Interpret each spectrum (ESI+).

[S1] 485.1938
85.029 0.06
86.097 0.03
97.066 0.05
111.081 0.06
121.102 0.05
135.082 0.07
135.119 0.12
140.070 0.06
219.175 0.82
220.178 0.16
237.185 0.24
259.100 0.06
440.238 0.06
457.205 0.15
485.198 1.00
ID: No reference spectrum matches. No formula scored well. Fragments with one fitting formula: 97.066 C6H9O+, 85.029 C4H5O2+. RT = 3.0 min

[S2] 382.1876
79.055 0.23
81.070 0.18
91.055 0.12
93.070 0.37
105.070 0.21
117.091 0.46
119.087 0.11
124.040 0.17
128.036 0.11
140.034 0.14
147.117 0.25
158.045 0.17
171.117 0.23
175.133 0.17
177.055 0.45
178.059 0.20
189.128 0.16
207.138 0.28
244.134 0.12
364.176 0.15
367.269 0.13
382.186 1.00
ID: Ion formula probably C19H28NO7+. (p = 0.81). RT = 3.2 min.
Peak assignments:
- m/z 79.055 C6H7+
- m/z 81.070 C6H9+
- m/z 93.070 C7H9+
- m/z 105.070 C8H9+
- m/z 117.091 C6H13O2+
- m/z 124.040 C6H6NO2+
- m/z 140.034 C6H6NO3+
- m/z 147.117 C11H15+
- m/z 158.045 C6H8NO4+
- m/z 171.117 C13H15+
- m/z 175.133 C9H19O3+
- m/z 177.055 C10H9O3+
- m/z 189.128 C13H17O+
- m/z 207.138 C13H19O2+
- m/z 244.134 C15H18NO2+
- m/z 364.176 C19H26NO6+ (H2O lost)
- m/z 382.186 C19H28NO7+ (precursor)

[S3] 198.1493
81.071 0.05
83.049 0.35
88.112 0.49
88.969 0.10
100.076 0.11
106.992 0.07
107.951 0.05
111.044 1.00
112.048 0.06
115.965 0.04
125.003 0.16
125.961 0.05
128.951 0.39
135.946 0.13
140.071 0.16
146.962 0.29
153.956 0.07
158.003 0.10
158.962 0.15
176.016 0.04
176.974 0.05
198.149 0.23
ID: Likely formula C11H19NO2 ([M+H]+, ion C11H20NO2+). (p = 0.82). RT = 3.2 min.
Peak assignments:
- m/z 81.071 C6H9+
- m/z 83.049 C5H7O+
- m/z 88.112 C5H14N+
- m/z 100.076 C5H10NO+ (C6H10O lost)
- m/z 111.044 C6H7O2+ (C5H13N lost)
- m/z 140.071 C7H10NO2+ (C4H10 lost)
- m/z 198.149 C11H20NO2+ (precursor)

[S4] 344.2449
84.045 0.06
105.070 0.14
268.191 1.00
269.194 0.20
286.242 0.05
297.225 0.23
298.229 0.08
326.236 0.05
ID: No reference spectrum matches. Formula candidates: C18H34NO5+ 0.40. Fragments with one fitting formula: 105.070 C8H9+, 84.045 C4H6NO+. RT = 3.3 min

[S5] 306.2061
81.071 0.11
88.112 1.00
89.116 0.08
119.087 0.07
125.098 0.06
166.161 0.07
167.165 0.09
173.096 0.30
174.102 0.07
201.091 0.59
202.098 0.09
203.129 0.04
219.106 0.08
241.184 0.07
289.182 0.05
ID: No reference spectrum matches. Formula candidates: C18H28NO3+ 0.44. Fragments with one fitting formula: 88.112 C5H14N+. RT = 3.5 min

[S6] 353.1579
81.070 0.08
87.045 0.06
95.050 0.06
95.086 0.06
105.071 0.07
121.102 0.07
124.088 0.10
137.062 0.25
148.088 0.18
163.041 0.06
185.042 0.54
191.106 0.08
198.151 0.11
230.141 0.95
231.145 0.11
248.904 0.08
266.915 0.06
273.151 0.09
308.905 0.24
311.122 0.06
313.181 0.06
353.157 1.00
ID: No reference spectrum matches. No formula scored well. Fragments with one fitting formula: 105.071 C8H9+, 95.086 C7H11+, 95.050 C6H7O+, 87.045 C4H7O2+, 81.070 C6H9+. RT = 3.5 min

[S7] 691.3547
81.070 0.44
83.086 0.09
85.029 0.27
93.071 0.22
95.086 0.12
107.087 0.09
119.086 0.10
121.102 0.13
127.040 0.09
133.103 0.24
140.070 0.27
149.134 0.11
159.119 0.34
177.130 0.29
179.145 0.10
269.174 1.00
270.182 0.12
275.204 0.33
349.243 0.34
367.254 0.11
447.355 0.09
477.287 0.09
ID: Likely formula C33H54O15 ([M+H]+, ion C33H55O15+). This scan alone may not settle the call. (p = 0.85). RT = 3.7 min.
Peak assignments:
- m/z 81.070 C6H9+
- m/z 83.086 C6H11+
- m/z 85.029 C4H5O2+
- m/z 93.071 C7H9+
- m/z 95.086 C7H11+
- m/z 119.086 C9H11+
- m/z 127.040 C6H7O3+
- m/z 269.174 C15H25O4+
- m/z 477.287 C27H41O7+

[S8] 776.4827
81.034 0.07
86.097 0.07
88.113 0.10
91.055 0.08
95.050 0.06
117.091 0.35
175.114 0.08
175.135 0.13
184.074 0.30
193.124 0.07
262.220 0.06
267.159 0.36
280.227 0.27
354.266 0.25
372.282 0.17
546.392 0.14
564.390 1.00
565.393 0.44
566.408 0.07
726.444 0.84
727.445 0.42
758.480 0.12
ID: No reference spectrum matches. No formula scored well. Fragments with one fitting formula: 117.091 C6H13O2+, 91.055 C7H7+, 88.113 C5H14N+, 86.097 C5H12N+. RT = 3.8 min

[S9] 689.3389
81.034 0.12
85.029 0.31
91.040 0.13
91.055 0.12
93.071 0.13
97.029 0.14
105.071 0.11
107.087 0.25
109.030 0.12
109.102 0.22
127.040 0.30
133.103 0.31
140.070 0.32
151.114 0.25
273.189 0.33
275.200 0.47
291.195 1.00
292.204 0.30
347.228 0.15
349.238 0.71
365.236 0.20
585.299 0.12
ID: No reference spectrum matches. No formula scored well. Fragments with one fitting formula: 109.102 C8H13+, 97.029 C5H5O2+, 93.071 C7H9+, 91.040 C3H7O3+, 81.034 C5H5O+. RT = 3.9 min

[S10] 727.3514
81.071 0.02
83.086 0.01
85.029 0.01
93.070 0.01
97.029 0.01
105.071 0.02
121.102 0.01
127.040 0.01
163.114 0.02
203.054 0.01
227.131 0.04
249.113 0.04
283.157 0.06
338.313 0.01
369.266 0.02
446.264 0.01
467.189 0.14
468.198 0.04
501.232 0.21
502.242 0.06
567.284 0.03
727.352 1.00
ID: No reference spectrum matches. No formula scored well. Fragments with one fitting formula: 105.071 C8H9+, 97.029 C5H5O2+, 93.070 C7H9+, 85.029 C4H5O2+, 83.086 C6H11+, 81.071 C6H9+. RT = 3.9 min

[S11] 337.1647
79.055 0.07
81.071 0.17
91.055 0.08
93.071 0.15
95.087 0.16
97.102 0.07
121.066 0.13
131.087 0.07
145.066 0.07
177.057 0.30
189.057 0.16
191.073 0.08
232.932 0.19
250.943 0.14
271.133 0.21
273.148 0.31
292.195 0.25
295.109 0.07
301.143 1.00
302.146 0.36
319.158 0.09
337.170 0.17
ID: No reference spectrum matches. No formula scored well. Mass differences fit 2 H2O to 301.143, CH2O2 + H2O to 273.148. Fragments with one fitting formula: 93.071 C7H9+, 91.055 C7H7+, 81.071 C6H9+, 79.055 C6H7+. RT = 4.0 min

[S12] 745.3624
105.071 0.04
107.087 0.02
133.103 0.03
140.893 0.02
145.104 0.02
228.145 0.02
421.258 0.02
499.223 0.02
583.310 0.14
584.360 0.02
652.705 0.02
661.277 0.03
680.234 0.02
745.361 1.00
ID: Ion formula probably C34H58NaO16+. This ion alone may not settle the call. RT = 4.1 min

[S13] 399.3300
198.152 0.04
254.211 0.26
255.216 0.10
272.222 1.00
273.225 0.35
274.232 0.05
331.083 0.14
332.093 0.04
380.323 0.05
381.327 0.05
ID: Ion formula probably C23H44NO4+. What was isolated is the M+1 isotope of that ion. (p = 0.72). RT = 4.2 min

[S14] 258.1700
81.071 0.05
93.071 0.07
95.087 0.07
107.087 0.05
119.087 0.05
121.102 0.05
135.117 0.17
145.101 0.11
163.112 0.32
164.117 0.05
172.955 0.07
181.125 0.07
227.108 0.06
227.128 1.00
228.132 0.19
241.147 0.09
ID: Ion formula probably C13H24NO4+. This ion alone may not settle the call. (p = 0.90). RT = 4.3 min.
Peak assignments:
- m/z 81.071 C6H9+
- m/z 93.071 C7H9+
- m/z 107.087 C8H11+
- m/z 135.117 C10H15+
- m/z 145.101 C11H13+
- m/z 163.112 C11H15O+ (C2H9NO3 lost)
- m/z 227.128 C12H19O4+ (CH5N lost)

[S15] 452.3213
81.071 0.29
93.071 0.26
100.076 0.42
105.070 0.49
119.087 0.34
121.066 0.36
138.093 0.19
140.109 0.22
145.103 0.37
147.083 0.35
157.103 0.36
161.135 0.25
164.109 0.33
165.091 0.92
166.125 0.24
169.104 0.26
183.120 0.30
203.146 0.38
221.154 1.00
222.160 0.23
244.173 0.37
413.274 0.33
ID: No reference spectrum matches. Formula candidates: C26H46NO3S+ 0.12. Fragments with one fitting formula: 105.070 C8H9+, 100.076 C5H10NO+, 93.071 C7H9+. RT = 4.5 min

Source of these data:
Organism or sample type: Zea mays
Acquired on: Q-Exactive
Preparation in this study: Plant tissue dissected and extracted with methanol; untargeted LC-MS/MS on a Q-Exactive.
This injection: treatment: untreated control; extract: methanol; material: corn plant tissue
Study: Corn-Bacillus Interaction V
Keywords: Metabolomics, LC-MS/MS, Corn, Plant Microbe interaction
